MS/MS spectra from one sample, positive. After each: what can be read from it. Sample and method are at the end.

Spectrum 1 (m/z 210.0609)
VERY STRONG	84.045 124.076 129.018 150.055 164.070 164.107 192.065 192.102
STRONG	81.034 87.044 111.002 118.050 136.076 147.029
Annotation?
The ion is C6H12NO7+. It comes off at 326 s.

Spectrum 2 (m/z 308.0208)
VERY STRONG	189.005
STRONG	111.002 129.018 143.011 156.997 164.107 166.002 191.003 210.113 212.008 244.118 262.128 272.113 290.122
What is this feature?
Probably not a sample metabolite as such: calcium adduct ion, CaC9H15NO6Cl+. It comes off at 326 s.

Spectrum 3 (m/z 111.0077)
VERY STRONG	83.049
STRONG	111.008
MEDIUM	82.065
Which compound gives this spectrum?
The ion is C5H3O3+. Possibly formed in the source. It comes off at 327 s.

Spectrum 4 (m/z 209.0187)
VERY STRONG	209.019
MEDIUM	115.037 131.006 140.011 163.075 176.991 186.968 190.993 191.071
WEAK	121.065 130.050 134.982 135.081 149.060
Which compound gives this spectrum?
C4H11NaO6P+; most likely C4H11O6P as [M+Na]+. No structure assigned. It comes off at 327 s.

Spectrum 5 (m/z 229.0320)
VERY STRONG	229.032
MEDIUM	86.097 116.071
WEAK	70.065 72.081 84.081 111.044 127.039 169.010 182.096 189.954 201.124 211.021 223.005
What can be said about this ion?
By mass alone: 127.039 C6H7O3+. Ranked ion formulas (unconfirmed): C5H13N2O4S2+ 0.20. It comes off at 328 s.

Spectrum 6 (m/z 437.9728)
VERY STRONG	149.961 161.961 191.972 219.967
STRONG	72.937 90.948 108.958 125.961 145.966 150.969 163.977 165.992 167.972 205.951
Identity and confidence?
Reads as inorganic or metal-containing ion. It comes off at 329 s.

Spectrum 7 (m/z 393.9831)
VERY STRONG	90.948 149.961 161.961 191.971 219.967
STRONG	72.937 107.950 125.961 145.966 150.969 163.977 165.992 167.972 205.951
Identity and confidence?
Reads as inorganic or metal-containing ion. It comes off at 330 s.

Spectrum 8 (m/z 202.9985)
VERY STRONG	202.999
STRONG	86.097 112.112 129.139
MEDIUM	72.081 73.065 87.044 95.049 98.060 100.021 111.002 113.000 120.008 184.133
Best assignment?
No confident match or formula. It comes off at 332 s.

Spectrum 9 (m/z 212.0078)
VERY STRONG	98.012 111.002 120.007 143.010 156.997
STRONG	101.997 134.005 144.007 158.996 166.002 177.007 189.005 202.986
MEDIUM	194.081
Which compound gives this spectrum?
Precursor loses CH2O2 to 166.002. It comes off at 333 s.

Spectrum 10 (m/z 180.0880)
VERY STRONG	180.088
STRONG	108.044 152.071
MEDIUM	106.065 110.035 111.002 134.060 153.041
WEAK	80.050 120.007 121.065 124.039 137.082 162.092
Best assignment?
C7H10N5O+; most likely C7H9N5O as [M+H]+. No structure assigned. It comes off at 334 s.

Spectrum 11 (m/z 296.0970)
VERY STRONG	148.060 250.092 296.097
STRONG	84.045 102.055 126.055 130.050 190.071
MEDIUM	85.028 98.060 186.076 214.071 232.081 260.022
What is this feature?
C10H18NO9+; most likely C10H17NO9 as [M+H]+. No structure assigned. Class: Carboxylic acids and derivatives. It comes off at 334 s.
Assigned peaks: m/z 296.097 C10H18NO9+ precursor; m/z 250.092 C9H16NO7+ (loss of CH2O2); m/z 232.081 C9H14NO6+ (loss of CH2O2 + H2O); m/z 214.071 C9H12NO5+ (loss of CH6O4); m/z 190.071 C7H12NO5+; m/z 186.076 C8H12NO4+; m/z 148.060 C5H10NO4+; m/z 130.050 C5H8NO3+; m/z 126.055 C6H8NO2+; m/z 102.055 C4H8NO2+; m/z 98.060 C5H8NO+; m/z 85.028 C4H5O2+; m/z 84.045 C4H6NO+
Candidates for C10H17NO9 [M+H]+, with the chance of each: O=C(O)CCC(NCC(O)C(O)C(O)C(=O)O)C(=O)O (in silico), p=17%; none of these, p=83%

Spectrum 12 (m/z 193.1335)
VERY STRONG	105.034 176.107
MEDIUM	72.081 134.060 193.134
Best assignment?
Tentatively Aminobutyl benzamide, NCCCCNC(=O)c1ccccc1 (C11H16N2O, [M+H]+). Class: Benzene and substituted derivatives. It comes off at 340 s.
Assigned peaks: m/z 193.134 C11H17N2O+ precursor; m/z 176.107 C11H14NO+ (loss of NH3); m/z 134.060 C8H8NO+ (loss of C3H9N); m/z 105.034 C7H5O+ (loss of C4H12N2); m/z 72.081 C4H10N+
Candidates for C11H16N2O [M+H]+, with the chance of each: Aminobutyl benzamide, NCCCCNC(=O)c1ccccc1, p=68%; none of these, p=32%

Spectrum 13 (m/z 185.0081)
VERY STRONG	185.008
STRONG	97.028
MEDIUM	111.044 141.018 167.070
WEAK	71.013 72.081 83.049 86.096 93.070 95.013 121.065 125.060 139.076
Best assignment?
Precursor loses CO2 to 141.018. By mass alone: 97.028 C5H5O2+, 95.013 C5H3O2+, 71.013 C3H3O2+. It comes off at 345 s.

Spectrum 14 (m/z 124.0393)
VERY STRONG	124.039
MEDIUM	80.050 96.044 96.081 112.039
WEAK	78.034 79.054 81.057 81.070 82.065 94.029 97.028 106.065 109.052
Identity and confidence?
C6H6NO2+; most likely C6H5NO2 as [M+H]+. No structure assigned. It comes off at 350 s.
Assigned peaks: m/z 124.039 C6H6NO2+ precursor; m/z 97.028 C5H5O2+ (loss of HCN); m/z 96.044 C5H6NO+ (loss of CO); m/z 94.029 C5H4NO+ (loss of CH2O); m/z 80.050 C5H6N+ (loss of CO2); m/z 78.034 C5H4N+ (loss of CH2O2)

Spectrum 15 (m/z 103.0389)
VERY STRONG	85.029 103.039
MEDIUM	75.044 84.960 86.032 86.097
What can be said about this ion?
Precursor loses H2O to 85.029. By mass alone: 85.029 C4H5O2+, 75.044 C3H7O2+. It comes off at 353 s.

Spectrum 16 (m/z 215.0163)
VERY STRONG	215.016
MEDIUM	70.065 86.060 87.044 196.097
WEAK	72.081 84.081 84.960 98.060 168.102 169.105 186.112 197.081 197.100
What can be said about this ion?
By mass alone: 87.044 C4H7O2+. It comes off at 360 s.

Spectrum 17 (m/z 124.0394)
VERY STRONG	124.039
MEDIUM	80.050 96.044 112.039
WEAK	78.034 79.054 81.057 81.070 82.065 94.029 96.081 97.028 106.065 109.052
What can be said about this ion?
C6H6NO2+; most likely C6H5NO2 as [M+H]+. No structure assigned. It comes off at 379 s.
Assigned peaks: m/z 124.039 C6H6NO2+ precursor; m/z 97.028 C5H5O2+ (loss of HCN); m/z 96.044 C5H6NO+ (loss of CO); m/z 94.029 C5H4NO+ (loss of CH2O); m/z 80.050 C5H6N+ (loss of CO2); m/z 78.034 C5H4N+ (loss of CH2O2)

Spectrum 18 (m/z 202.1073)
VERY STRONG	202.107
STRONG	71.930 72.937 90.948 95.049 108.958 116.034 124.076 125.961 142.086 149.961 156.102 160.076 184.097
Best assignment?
Tentative composition C9H16NO4+. It comes off at 382 s.

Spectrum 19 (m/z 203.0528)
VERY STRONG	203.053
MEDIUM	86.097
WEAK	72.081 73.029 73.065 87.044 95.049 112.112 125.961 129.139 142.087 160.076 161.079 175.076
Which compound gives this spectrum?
By mass alone: 87.044 C4H7O2+, 73.065 C4H9O+, 73.029 C3H5O2+. It comes off at 392 s.

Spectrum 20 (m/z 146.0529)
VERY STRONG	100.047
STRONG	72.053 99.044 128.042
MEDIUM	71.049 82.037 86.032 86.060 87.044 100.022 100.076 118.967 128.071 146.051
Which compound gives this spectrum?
The ion is C6H9O4+. The selected precursor is its M+1 isotope peak. It comes off at 403 s.

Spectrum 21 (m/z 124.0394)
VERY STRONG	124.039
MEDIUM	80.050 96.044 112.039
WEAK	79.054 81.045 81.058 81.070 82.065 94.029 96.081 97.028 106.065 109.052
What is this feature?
C6H6NO2+; most likely C6H5NO2 as [M+H]+. No structure assigned. It comes off at 410 s.
Assigned peaks: m/z 124.039 C6H6NO2+ precursor; m/z 97.028 C5H5O2+ (loss of HCN); m/z 96.044 C5H6NO+ (loss of CO); m/z 94.029 C5H4NO+ (loss of CH2O); m/z 80.050 C5H6N+ (loss of CO2)

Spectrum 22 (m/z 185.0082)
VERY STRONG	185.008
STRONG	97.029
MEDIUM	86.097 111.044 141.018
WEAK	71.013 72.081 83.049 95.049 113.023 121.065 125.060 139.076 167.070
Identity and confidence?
Precursor loses CO2 to 141.018. By mass alone: 113.023 C5H5O3+, 97.029 C5H5O2+, 71.013 C3H3O2+. It comes off at 411 s.

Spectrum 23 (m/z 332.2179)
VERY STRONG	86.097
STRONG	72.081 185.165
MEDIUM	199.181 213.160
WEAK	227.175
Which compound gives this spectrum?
C15H30N3O5+; most likely C15H29N3O5 as [M+H]+. No structure assigned. Class: Polypeptides. It comes off at 412 s.
Assigned peaks: m/z 227.175 C12H23N2O2+; m/z 213.160 C11H21N2O2+; m/z 199.181 C11H23N2O+; m/z 185.165 C10H21N2O+; m/z 86.097 C5H12N+; m/z 72.081 C4H10N+
Candidates for C15H29N3O5 [M+H]+, with the chance of each: Ile-Ile-Ser, CCC(C)C(N)C(=O)NC(C(=O)NC(CO)C(=O)O)C(C)CC, p=9%; Ile-Leu-Ser, CCC(C)C(N)C(=O)NC(CC(C)C)C(=O)NC(CO)C(=O)O, p=8%; Leu-Ile-Ser, CCC(C)C(NC(=O)C(N)CC(C)C)C(=O)NC(CO)C(=O)O, p=7%; Leu-Leu-Ser, CC(C)CC(N)C(=O)NC(CC(C)C)C(=O)NC(CO)C(=O)O, p=5%; none of these, p=71%

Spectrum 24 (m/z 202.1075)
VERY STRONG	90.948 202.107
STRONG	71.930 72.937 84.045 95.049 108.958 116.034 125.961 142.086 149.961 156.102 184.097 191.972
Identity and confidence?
Tentative composition C9H16NO4+. It comes off at 417 s.

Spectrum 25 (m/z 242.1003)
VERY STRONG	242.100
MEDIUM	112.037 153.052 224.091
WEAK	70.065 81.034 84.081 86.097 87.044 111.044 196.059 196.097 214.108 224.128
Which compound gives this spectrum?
The ion is C9H17NNaO5+. It comes off at 418 s.
Assigned peaks: m/z 242.100 C9H17NNaO5+ precursor; m/z 196.059 C7H11NNaO4+ (loss of C2H6O); m/z 153.052 C6H10NaO3+ (loss of C3H7NO2); m/z 112.037 C3H7NNaO2+; m/z 111.044 C6H7O2+; m/z 87.044 C4H7O2+; m/z 86.097 C5H12N+; m/z 84.081 C5H10N+; m/z 81.034 C5H5O+; m/z 70.065 C4H8N+

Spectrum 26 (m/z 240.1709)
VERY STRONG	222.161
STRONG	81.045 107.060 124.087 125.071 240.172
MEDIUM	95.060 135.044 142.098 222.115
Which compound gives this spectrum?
[M+H]+ of C12H21N3O2, probably CCCCCC(=O)NC(CO)Cc1cnc[nH]1. Class: Fatty Acyls. It comes off at 422 s.
Assigned peaks: m/z 240.172 C12H22N3O2+ precursor; m/z 222.161 C12H20N3O+ (loss of H2O); m/z 142.098 C6H12N3O+ (loss of C6H10O); m/z 125.071 C6H9N2O+; m/z 124.087 C6H10N3+; m/z 107.060 C6H7N2+; m/z 95.060 C5H7N2+; m/z 81.045 C4H5N2+
Candidates for C12H21N3O2 [M+H]+, with the chance of each: CCCCCC(=O)NC(CO)Cc1cnc[nH]1, p=73%; none of these, p=27%

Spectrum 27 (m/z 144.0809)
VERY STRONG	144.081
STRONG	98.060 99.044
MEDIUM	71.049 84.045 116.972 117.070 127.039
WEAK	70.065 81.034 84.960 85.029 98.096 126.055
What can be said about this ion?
Tentative composition C10H10N+. It comes off at 425 s.

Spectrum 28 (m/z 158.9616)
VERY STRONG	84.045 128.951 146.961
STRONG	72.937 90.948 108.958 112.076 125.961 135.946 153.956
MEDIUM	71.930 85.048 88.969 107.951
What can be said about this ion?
Reads as inorganic or metal-containing ion. It comes off at 428 s.

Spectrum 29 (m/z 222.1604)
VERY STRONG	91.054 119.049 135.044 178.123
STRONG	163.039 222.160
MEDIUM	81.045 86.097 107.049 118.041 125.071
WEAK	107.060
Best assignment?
Tentative composition C12H20N3O+. This ion alone may not settle the call. It comes off at 434 s.
Assigned peaks: m/z 222.160 C12H20N3O+ precursor; m/z 178.123 C11H16NO+ (loss of CH4N2); m/z 125.071 C6H9N2O+ (loss of C6H11N); m/z 119.049 C8H7O+; m/z 118.041 C8H6O+•; m/z 107.060 C6H7N2+; m/z 107.049 C7H7O+; m/z 91.054 C7H7+; m/z 86.097 C5H12N+; m/z 81.045 C4H5N2+

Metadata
Sample origin: Solanum lycopersicum
Acquired on: Q Exactive
Preparation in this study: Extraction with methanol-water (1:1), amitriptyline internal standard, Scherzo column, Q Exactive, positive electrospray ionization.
Run details: method: Scherzo column, positive ESI, Q Exactive; material: Seed; extract: methanol-water (1:1)
Data set: Tomato Endophyte Positive Mode
